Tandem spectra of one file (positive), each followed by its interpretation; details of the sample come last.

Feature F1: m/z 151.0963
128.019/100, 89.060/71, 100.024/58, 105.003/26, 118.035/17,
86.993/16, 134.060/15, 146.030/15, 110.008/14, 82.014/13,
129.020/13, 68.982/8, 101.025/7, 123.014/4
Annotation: Composition C6H15O4+; not identified further. Some main peaks are unassigned, so the spectrum may be mixed. Eluted at 0.4 min.

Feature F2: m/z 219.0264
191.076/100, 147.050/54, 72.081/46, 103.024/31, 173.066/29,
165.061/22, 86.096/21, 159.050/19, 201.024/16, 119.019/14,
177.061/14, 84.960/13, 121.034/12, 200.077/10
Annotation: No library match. No formula scored well. Eluted at 0.3 min.

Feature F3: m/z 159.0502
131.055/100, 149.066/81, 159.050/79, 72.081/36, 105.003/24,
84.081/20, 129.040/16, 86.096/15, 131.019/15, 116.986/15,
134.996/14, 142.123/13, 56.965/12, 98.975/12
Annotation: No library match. No formula scored well. Mass differences fit CO to 131.055, C2H4 to 131.019, CH2O to 129.040. Eluted at 0.4 min.

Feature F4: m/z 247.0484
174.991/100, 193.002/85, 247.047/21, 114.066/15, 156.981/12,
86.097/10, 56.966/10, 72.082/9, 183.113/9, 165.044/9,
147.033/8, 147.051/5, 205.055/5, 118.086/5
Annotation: Likely metal adduct ion. Eluted at 0.4 min.

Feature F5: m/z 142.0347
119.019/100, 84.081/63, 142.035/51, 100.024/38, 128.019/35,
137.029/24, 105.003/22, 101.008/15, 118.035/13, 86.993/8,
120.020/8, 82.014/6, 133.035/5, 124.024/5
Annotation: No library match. No formula scored well. Mass differences fit C2H2O to 100.024. Eluted at 0.3 min.

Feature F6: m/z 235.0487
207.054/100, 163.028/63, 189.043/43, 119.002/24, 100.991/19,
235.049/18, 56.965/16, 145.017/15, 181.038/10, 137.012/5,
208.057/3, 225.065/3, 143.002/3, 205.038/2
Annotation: Likely metal adduct ion. Eluted at 0.4 min.

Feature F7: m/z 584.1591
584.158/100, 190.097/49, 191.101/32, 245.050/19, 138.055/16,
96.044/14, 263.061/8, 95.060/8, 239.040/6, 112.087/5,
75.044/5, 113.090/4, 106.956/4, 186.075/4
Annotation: Ion formula probably C20H35KNO16+. This scan alone may not settle the call. Eluted at 0.3 min.

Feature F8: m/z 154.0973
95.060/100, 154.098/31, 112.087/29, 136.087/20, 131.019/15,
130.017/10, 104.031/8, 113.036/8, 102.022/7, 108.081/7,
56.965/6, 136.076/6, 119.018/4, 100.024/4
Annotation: [M+H]+ of C7H11N3O; a weak lead is N-Acetylhistamine, CC(=O)NCCc1c[nH]cn1 or something close to it. Eluted at 0.4 min.
Chance of each structure for C7H11N3O [M+H]+: N-Acetylhistamine, CC(=O)NCCc1c[nH]cn1 (0.48); CC(=O)c1ncc(CCN)[nH]1 (in silico) (0.03); other (0.49)
Annotated peaks: 154.098 precursor; 136.087 C7H10N3+ loss of H2O; 112.087 C5H10N3+ loss of C2H2O; 95.060 C5H7N2+ loss of C2H5NO

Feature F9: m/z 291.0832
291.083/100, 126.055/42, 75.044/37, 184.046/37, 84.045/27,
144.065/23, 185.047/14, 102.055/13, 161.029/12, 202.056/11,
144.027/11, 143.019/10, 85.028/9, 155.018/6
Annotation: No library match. No formula scored well. By mass alone: 144.065 C6H10NO3+, 126.055 C6H8NO2+, 102.055 C4H8NO2+, 85.028 C4H5O2+, 84.045 C4H6NO+, 75.044 C3H7O2+. Commonly read as 84.045 (glutamate or glutamine fragment), though other structures fit. Eluted at 0.3 min.

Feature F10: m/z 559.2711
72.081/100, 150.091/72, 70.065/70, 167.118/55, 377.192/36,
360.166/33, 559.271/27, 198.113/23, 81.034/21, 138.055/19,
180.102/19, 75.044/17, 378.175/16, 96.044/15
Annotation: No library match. No formula scored well. By mass alone: 167.118 C9H15N2O+, 150.091 C9H12NO+, 138.055 C7H8NO2+, 96.044 C5H6NO+, 81.034 C5H5O+, 75.044 C3H7O2+, 72.081 C4H10N+, 70.065 C4H8N+. Commonly read as 70.065 (proline immonium), though other structures fit. Eluted at 0.4 min.

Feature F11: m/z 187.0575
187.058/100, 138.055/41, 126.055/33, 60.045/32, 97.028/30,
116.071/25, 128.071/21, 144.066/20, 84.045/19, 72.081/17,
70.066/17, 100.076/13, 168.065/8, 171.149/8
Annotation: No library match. No formula scored well. By mass alone: 84.045 C4H6NO+. Commonly read as 84.045 (glutamate or glutamine fragment), though other structures fit. Eluted at 0.3 min.

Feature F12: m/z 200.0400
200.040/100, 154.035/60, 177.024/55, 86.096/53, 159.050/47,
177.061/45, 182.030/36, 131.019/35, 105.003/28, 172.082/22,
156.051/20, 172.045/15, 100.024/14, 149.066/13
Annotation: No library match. No formula scored well. Mass differences fit H2O to 182.030, CO to 172.045, CO2 to 156.051, CH2O2 to 154.035. Eluted at 0.4 min.

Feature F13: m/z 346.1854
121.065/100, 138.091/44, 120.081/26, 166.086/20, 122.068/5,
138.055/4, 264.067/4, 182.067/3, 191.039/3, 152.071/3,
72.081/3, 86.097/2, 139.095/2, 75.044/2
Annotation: Ion formula probably C16H28NO7+. This ion alone may not settle the call. Eluted at 0.4 min.
Annotated peaks: 166.086 C9H12NO2+ loss of C7H16O5; 138.091 C8H12NO+; 138.055 C7H8NO2+; 121.065 C8H9O+; 120.081 C8H10N+

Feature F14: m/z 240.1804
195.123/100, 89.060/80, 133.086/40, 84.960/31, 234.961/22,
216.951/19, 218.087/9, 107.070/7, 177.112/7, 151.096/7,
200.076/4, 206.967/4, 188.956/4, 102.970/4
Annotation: Tentatively 3,6,9,12-Tetraoxatetradecan-1-ol, CCOCCOCCOCCOCCO (C10H22O5, [M+NH4]+). Class: Organooxygen compounds. Eluted at 0.4 min.
Chance of each structure for C10H22O5 [M+NH4]+: 3,6,9,12-Tetraoxatetradecan-1-ol, CCOCCOCCOCCOCCO (0.70); other (0.30)
Annotated peaks: 195.123 C8H19O5+ loss of C2H7N; 177.112 C8H17O4+ loss of C2H9NO; 151.096 C6H15O4+ loss of C4H11NO; 107.070 C4H11O3+ loss of C6H15NO2; 89.060 C4H9O2+ loss of C6H17NO3

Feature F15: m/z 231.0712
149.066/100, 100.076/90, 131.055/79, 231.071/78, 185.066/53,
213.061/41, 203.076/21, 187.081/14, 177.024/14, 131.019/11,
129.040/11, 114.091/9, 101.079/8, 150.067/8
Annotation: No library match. No formula scored well. Mass differences fit H2O to 213.061, CO to 203.076, CO2 to 187.081, CH2O2 to 185.066. Eluted at 0.4 min.

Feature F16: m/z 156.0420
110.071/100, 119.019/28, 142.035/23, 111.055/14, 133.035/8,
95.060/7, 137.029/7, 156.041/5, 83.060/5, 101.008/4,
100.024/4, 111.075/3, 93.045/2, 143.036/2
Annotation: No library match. No formula scored well. Eluted at 0.3 min.

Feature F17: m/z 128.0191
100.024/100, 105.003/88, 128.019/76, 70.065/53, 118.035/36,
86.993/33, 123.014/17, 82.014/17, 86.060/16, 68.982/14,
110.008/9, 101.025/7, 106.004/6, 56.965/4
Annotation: Likely magnesium adduct ion: MgC3H6NO3+. Eluted at 0.3 min.

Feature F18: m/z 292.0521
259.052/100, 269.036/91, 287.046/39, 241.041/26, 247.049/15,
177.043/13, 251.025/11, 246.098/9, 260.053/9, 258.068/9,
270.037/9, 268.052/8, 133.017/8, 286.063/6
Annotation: Likely metal adduct ion. Eluted at 0.4 min.

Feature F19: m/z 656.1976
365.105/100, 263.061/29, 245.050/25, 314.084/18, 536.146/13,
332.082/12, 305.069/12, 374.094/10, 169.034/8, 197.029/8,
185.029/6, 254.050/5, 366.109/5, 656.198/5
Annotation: [M+Na]+ of C23H39NO19; a weak lead is Glycan 3'-Sialyllactose, CC(=O)NC1C(O)CC(OC2C(O)C(CO)OC(OC3C(CO)OC(O)C(O)C3O)C2O)(C(=O)O)OC1C(O)C(O)CO or something close to it. This scan alone may not settle the call. Eluted at 0.3 min.
Annotated peaks: 656.198 precursor; 374.094 C11H20NO13+; 365.105 C12H22NaO11+; 332.082 C9H18NO12+; 314.084 C11H17NNaO8+; 305.069 C18H11NO4+•; 263.061 C6H15O11+; 254.050 C7H12NO9+; 245.050 C6H13O10+; 197.029 C5H9O8+; 185.029 C4H9O8+; 169.034 C4H9O7+

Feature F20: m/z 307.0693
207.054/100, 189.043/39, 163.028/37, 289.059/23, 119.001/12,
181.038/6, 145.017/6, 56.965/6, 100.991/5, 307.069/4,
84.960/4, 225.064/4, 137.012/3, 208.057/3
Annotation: Likely metal adduct ion. Eluted at 0.4 min.

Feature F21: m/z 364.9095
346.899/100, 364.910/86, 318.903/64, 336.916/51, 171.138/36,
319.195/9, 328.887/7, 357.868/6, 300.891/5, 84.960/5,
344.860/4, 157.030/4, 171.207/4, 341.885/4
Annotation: Likely inorganic or metal-containing ion. Eluted at 0.2 min.

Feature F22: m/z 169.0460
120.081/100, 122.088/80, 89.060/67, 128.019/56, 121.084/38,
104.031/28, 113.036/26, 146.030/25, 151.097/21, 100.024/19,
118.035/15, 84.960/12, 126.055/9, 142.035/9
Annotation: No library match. No formula scored well. By mass alone: 89.060 C4H9O2+. Commonly read as 89.060 (polyethylene glycol unit), though other structures fit. Eluted at 0.4 min.

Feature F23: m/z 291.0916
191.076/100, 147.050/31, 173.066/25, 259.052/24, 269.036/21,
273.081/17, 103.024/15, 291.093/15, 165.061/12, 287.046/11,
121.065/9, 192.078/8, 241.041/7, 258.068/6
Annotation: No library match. No formula scored well. Mass differences fit H2O to 273.081. By mass alone: 121.065 C8H9O+. Eluted at 0.4 min.

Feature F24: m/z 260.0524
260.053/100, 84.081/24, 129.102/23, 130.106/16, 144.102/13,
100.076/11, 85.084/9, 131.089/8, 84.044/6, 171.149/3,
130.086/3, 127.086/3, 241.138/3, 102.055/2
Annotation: Ion formula probably C8H15KNO6+. This ion alone may not settle the call. Eluted at 0.3 min.

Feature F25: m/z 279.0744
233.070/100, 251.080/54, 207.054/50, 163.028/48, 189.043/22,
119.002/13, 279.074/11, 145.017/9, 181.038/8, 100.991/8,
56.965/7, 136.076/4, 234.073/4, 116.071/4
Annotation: Likely metal adduct ion. Eluted at 0.4 min.

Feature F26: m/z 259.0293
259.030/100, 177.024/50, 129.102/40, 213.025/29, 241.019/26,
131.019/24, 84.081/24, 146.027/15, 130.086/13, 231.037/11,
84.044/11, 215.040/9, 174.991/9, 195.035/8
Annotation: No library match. No formula scored well. Mass differences fit H2O to 241.019, CO2 to 215.040, CH2O2 to 213.025. Eluted at 0.4 min.

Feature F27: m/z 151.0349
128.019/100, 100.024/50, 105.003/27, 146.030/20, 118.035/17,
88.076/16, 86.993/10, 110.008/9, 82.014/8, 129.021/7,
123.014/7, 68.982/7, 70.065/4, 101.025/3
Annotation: Likely magnesium adduct ion: MgC5H7N2O2+. Eluted at 0.3 min.

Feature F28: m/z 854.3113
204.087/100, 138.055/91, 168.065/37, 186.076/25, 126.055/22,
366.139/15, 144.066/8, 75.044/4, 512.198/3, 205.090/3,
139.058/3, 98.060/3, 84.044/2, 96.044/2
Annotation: Ion C32H56NO25+, likely [M+H]+ of C32H55NO25; structure open. Class: Organooxygen compounds. Eluted at 0.3 min.
Chance of each structure for C32H55NO25 [M+H]+: CC(=O)NC1C(OC2C(O)C(CO)OC(OC3C(CO)OC(O)C(O)C3O)C2O)OC(CO)C(OC2OC(C)C(O)C(O)C2O)C1OC1OC(CO)C(O)C(O)C1O (0.05); Glycan LNFP III, CC(=O)NC1C(OC2C(O)C(CO)OC(OC3C(CO)OC(O)C(O)C3O)C2O)OC(CO)C(OC2OC(CO)C(O)C(O)C2O)C1OC1OC(C)C(O)C(O)C1O (0.05); CC(=O)NC1C(OC2C(CO)OC(OC3C(CO)OC(O)C(O)C3O)C(O)C2O)OC(CO)C(OC2OC(CO)C(O)C(O)C2O)C1OC1OC(C)C(O)C(O)C1O (0.04); Lacto-N-fucopentaose-2, CC(=O)NC1C(OC2C(O)C(CO)OC(OC(C(O)CO)C(O)C(O)C=O)C2O)OC(CO)C(OC2OC(C)C(O)C(O)C2O)C1OC1OC(CO)C(O)C(O)C1O (0.04); other (0.82)
Annotated peaks: 366.139 C14H24NO10+; 204.087 C8H14NO5+; 186.076 C8H12NO4+; 168.065 C8H10NO3+; 144.066 C6H10NO3+; 138.055 C7H8NO2+; 126.055 C6H8NO2+

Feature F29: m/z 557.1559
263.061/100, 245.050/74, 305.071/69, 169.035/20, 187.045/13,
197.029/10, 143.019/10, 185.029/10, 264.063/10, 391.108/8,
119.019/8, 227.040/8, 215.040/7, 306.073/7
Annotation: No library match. Tentative formulas, best first: C18H29N4O16+ (score 0.25, explains 93%); C28H30O10P+ (score 0.20, explains 93%). Eluted at 0.3 min.

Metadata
Sample origin: Homo sapiens
MS platform: Q Exactive
Study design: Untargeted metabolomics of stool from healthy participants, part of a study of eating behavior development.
Extract: ethanol-water (9:1)
Method: C18 RP-UHPLC, Q Exactive, positive mode
Material: stool
Clinical group: healthy
Data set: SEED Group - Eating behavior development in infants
